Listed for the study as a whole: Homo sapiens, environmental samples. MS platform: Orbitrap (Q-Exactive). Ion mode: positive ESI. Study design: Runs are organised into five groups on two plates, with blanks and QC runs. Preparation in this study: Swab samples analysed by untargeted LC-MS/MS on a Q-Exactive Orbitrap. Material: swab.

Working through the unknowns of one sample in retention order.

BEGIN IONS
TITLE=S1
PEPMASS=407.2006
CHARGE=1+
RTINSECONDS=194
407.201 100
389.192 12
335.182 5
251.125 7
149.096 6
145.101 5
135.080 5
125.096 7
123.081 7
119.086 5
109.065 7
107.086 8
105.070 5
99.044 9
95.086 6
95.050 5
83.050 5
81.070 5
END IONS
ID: Precursor loses H2O to 389.192. Tentative formulas, best first: C29H27O2+ (score 0.73, explains 90%); C17H31N2O9+ (score 0.24, explains 100%). If C29H27O2+: main product ions: 389.192 C29H25O+, 149.096 C10H13O+, 145.101 C11H13+, 119.086 C9H11+, 109.065 C7H9O+, 107.086 C8H11+, 105.070 C8H9+, 99.044 C5H7O2+, 95.086 C7H11+, 95.050 C6H7O+, 83.050 C5H7O+, 81.070 C6H9+. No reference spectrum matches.

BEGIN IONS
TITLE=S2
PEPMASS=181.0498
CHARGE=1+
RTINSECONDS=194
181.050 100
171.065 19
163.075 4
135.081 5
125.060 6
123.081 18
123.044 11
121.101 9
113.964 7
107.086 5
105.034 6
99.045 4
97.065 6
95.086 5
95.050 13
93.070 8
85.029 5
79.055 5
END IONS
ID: Ion formula C9H9O4+; adduct and structure open. Possibly formed in the source.

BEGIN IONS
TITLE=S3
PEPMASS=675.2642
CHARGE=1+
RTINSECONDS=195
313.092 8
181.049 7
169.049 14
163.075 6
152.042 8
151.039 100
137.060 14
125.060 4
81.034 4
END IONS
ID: [M+H]+ of C34H42O14; a weak lead is COc1cc(CC(CO)C(CO)Cc2ccc(OC3OC(COC(=O)c4ccc(O)c(OC)c4)C(O)C(O)C3O)c(OC)c2)ccc1O or something close to it. Likely class: Lignan glycosides.
Annotated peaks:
  m/z 313.092 C14H17O8+
  m/z 181.049 C9H9O4+
  m/z 169.049 C8H9O4+
  m/z 163.075 C10H11O2+
  m/z 151.039 C8H7O3+
  m/z 137.060 C8H9O2+
  m/z 125.060 C7H9O2+
  m/z 81.034 C5H5O+
Possible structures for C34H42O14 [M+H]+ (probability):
  COc1cc(CC(CO)C(CO)Cc2ccc(OC3OC(COC(=O)c4ccc(O)c(OC)c4)C(O)C(O)C3O)c(OC)c2)ccc1O, p=0.41
  not listed, p=0.59

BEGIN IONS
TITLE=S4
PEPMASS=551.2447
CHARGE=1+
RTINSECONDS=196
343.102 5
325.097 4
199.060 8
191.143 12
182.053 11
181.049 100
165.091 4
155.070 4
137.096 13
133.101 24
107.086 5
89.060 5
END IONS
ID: By mass alone: 133.101 C10H13+, 107.086 C8H11+, 89.060 C4H9O2+. Tentative formulas, best first: C23H39N2O13+ (score 0.45, explains 93%). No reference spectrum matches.

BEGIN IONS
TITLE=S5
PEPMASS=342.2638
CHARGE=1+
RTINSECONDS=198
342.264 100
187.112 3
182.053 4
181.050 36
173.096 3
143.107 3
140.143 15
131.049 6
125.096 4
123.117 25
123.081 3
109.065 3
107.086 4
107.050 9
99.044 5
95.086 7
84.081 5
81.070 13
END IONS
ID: Best ion formula, uncertain: C19H36NO4+.
Annotated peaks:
  m/z 342.264 C19H36NO4+ precursor
  m/z 187.112 C13H15O+ (loss of C6H21NO3)
  m/z 173.096 C12H13O+ (loss of C7H23NO3)
  m/z 143.107 C8H15O2+ (loss of C11H21NO2)
  m/z 140.143 C9H18N+
  m/z 131.049 C9H7O+
  m/z 123.117 C9H15+
  m/z 109.065 C7H9O+
  m/z 107.086 C8H11+
  m/z 107.050 C7H7O+
  m/z 99.044 C5H7O2+
  m/z 95.086 C7H11+
  m/z 84.081 C5H10N+
  m/z 81.070 C6H9+

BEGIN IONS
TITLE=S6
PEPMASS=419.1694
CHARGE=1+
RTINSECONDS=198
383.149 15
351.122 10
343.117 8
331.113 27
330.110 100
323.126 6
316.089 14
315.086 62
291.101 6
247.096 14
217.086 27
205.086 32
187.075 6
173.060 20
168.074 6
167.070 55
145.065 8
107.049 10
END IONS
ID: [M+H]+ of C22H26O8; probably syringaresinol, COc1cc(C2OCC3C(c4cc(OC)c(O)c(OC)c4)OCC23)cc(OC)c1O or a near isomer.
Annotated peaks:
  m/z 383.149 C22H23O6+ (loss of 2 H2O)
  m/z 351.122 C21H19O5+ (loss of CH8O3)
  m/z 343.117 C19H19O6+ (loss of C3H8O2)
  m/z 330.110 C18H18O6+•
  m/z 315.086 C17H15O6+ (loss of C5H12O2)
  m/z 291.101 C19H15O3+ (loss of C3H12O5)
  m/z 247.096 C14H15O4+ (loss of C8H12O4)
  m/z 217.086 C13H13O3+
  m/z 205.086 C12H13O3+
  m/z 187.075 C12H11O2+
  m/z 173.060 C11H9O2+
  m/z 167.070 C9H11O3+
  m/z 145.065 C10H9O+
  m/z 107.049 C7H7O+
Possible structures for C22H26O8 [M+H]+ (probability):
  syringaresinol, COc1cc(C2OCC3C(c4cc(OC)c(O)c(OC)c4)OCC23)cc(OC)c1O, p=0.33
  not listed, p=0.67

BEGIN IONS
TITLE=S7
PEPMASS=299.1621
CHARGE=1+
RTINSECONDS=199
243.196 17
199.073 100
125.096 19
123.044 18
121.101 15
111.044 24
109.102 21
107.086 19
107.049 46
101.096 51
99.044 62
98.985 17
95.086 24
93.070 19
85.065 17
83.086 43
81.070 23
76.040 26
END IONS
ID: [M+H]+ of C12H27O6P; best candidate, uncertain: Bis(2-butoxyethyl) hydrogen phosphate, CCCCOCCOP(=O)(O)OCCOCCCC.
Annotated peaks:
  m/z 199.073 C6H16O5P+ (loss of C6H12O)
  m/z 123.044 C7H7O2+ (loss of C5H21O4P)
  m/z 121.101 C9H13+ (loss of C3H15O6P)
  m/z 111.044 C6H7O2+ (loss of C6H21O4P)
  m/z 109.102 C8H13+ (loss of C4H15O6P)
  m/z 107.086 C8H11+ (loss of C4H17O6P)
  m/z 107.049 C7H7O+ (loss of C5H21O5P)
  m/z 101.096 C6H13O+ (loss of C6H15O5P)
  m/z 99.044 C5H7O2+
  m/z 98.985 H4O4P+
  m/z 95.086 C7H11+
  m/z 93.070 C7H9+
  m/z 85.065 C5H9O+
  m/z 83.086 C6H11+
  m/z 81.070 C6H9+
Possible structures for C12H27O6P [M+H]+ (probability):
  Bis(2-butoxyethyl) hydrogen phosphate, CCCCOCCOP(=O)(O)OCCOCCCC, p=0.57
  not listed, p=0.43

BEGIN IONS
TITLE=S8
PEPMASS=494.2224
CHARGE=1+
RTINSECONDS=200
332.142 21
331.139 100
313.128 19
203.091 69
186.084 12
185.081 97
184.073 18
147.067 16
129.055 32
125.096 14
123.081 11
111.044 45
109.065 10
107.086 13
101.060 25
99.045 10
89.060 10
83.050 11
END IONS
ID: [M+NH4]+ of C21H32O12; best candidate, uncertain: O=C(O)CCCCC(=O)OCC(COC(=O)CCCCC(=O)O)OC(=O)CCCCC(=O)O.
Annotated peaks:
  m/z 331.139 C15H23O8+ (loss of C6H13NO4)
  m/z 313.128 C15H21O7+ (loss of C6H15NO5)
  m/z 203.091 C9H15O5+
  m/z 185.081 C9H13O4+
  m/z 184.073 C9H12O4+•
  m/z 129.055 C6H9O3+
  m/z 111.044 C6H7O2+
  m/z 109.065 C7H9O+
  m/z 107.086 C8H11+
  m/z 101.060 C5H9O2+
  m/z 99.045 C5H7O2+
  m/z 89.060 C4H9O2+
  m/z 83.050 C5H7O+
Possible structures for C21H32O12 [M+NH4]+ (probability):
  O=C(O)CCCCC(=O)OCC(COC(=O)CCCCC(=O)O)OC(=O)CCCCC(=O)O, p=0.66
  not listed, p=0.34

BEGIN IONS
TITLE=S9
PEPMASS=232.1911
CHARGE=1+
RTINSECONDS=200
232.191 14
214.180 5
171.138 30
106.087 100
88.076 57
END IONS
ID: [M+H]+ of C12H25NO3, probably N,N-bis(2-hydroxyethyl)octanamide, CCCCCCCC(=O)N(CCO)CCO. Likely class: Fatty Acyls.
Annotated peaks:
  m/z 232.191 C12H26NO3+ precursor
  m/z 214.180 C12H24NO2+ (loss of H2O)
  m/z 171.138 C10H19O2+ (loss of C2H7NO)
  m/z 106.087 C4H12NO2+ from *N(CCO)CCO
  m/z 88.076 C4H10NO+ (loss of C8H16O2)
Possible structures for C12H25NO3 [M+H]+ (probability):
  N,N-bis(2-hydroxyethyl)octanamide, CCCCCCCC(=O)N(CCO)CCO, p=0.78
  not listed, p=0.22

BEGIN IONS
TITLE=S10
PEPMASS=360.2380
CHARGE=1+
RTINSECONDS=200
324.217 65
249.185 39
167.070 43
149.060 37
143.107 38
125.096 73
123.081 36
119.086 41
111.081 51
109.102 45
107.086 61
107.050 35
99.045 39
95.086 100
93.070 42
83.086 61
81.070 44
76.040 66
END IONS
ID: Ion C18H34NO6+, likely [M+H]+ of C18H33NO6; structure open.
Annotated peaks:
  m/z 324.217 C18H30NO4+ (loss of 2 H2O)
  m/z 249.185 C16H25O2+ (loss of C2H9NO4)
  m/z 167.070 C9H11O3+ (loss of C9H23NO3)
  m/z 149.060 C9H9O2+
  m/z 143.107 C8H15O2+
  m/z 119.086 C9H11+
  m/z 111.081 C7H11O+
  m/z 109.102 C8H13+
  m/z 107.086 C8H11+
  m/z 107.050 C7H7O+
  m/z 99.045 C5H7O2+
  m/z 95.086 C7H11+
  m/z 93.070 C7H9+
  m/z 83.086 C6H11+
  m/z 81.070 C6H9+
  m/z 76.040 C2H6NO2+

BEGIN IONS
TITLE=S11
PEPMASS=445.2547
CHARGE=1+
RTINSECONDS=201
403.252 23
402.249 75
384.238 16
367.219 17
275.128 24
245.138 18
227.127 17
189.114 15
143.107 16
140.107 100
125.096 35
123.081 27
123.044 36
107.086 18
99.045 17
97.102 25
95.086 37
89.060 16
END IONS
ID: Precursor loses HNCO to 402.249. By mass alone: 107.086 C8H11+, 99.045 C5H7O2+, 97.102 C7H13+, 95.086 C7H11+, 89.060 C4H9O2+. Often a marker: 89.060 (polyethylene glycol unit); isomers are possible. Tentative formulas, best first: C21H37N2O8+ (score 0.29, explains 86%). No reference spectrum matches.

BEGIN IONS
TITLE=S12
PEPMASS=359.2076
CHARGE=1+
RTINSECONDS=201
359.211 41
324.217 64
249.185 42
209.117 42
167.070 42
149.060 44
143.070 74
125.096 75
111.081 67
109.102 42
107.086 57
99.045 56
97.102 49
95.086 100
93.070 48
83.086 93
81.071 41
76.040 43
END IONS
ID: Best ion formula, uncertain: C18H31O7+. Another ion of the same compound would help confirm this.
Annotated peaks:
  m/z 359.211 C18H31O7+ precursor
  m/z 249.185 C16H25O2+ (loss of C2H6O5)
  m/z 209.117 C12H17O3+ (loss of C6H14O4)
  m/z 167.070 C9H11O3+ (loss of C9H20O4)
  m/z 149.060 C9H9O2+
  m/z 143.070 C7H11O3+
  m/z 111.081 C7H11O+
  m/z 109.102 C8H13+
  m/z 107.086 C8H11+
  m/z 99.045 C5H7O2+
  m/z 97.102 C7H13+
  m/z 95.086 C7H11+
  m/z 93.070 C7H9+
  m/z 83.086 C6H11+
  m/z 81.071 C6H9+

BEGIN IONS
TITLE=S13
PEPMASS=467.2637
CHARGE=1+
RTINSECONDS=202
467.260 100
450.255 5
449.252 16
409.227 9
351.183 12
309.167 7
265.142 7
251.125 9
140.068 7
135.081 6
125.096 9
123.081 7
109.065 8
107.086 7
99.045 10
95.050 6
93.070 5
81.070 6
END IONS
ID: Ion C23H40NaO8+, likely [M+Na]+ of C23H40O8; structure open. This scan alone may not settle the call.
Annotated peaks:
  m/z 467.260 C23H40NaO8+ precursor
  m/z 449.252 C23H38NaO7+ (loss of H2O)
  m/z 309.167 C15H26NaO5+ (loss of C8H14O3)
  m/z 265.142 C13H22NaO4+
  m/z 251.125 C12H20NaO4+
  m/z 109.065 C7H9O+
  m/z 107.086 C8H11+
  m/z 99.045 C5H7O2+
  m/z 95.050 C6H7O+
  m/z 93.070 C7H9+
  m/z 81.070 C6H9+

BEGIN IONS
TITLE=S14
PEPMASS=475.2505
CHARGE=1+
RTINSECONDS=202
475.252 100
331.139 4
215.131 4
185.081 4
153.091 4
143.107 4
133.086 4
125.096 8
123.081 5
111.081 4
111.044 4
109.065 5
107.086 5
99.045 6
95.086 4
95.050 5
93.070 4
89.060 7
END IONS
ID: Ion C21H40NaO10+, likely [M+Na]+ of C21H40O10; structure open. Another ion of the same compound would help confirm this.
Annotated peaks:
  m/z 475.252 C21H40NaO10+ precursor
  m/z 185.081 C9H13O4+
  m/z 153.091 C9H13O2+
  m/z 143.107 C8H15O2+
  m/z 133.086 C6H13O3+
  m/z 111.081 C7H11O+
  m/z 111.044 C6H7O2+
  m/z 109.065 C7H9O+
  m/z 107.086 C8H11+
  m/z 99.045 C5H7O2+
  m/z 95.086 C7H11+
  m/z 95.050 C6H7O+
  m/z 93.070 C7H9+
  m/z 89.060 C4H9O2+

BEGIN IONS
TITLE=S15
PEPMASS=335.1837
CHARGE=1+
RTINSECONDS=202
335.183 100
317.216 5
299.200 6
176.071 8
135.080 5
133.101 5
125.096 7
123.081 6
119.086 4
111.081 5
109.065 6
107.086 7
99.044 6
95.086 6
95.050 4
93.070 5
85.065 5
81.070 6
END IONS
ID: Ion C17H28NaO5+, likely [M+Na]+ of C17H28O5; structure open. This scan alone may not settle the call.
Annotated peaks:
  m/z 335.183 C17H28NaO5+ precursor
  m/z 133.101 C10H13+
  m/z 119.086 C9H11+
  m/z 111.081 C7H11O+
  m/z 109.065 C7H9O+
  m/z 107.086 C8H11+
  m/z 99.044 C5H7O2+
  m/z 95.086 C7H11+
  m/z 95.050 C6H7O+
  m/z 93.070 C7H9+
  m/z 85.065 C5H9O+
  m/z 81.070 C6H9+
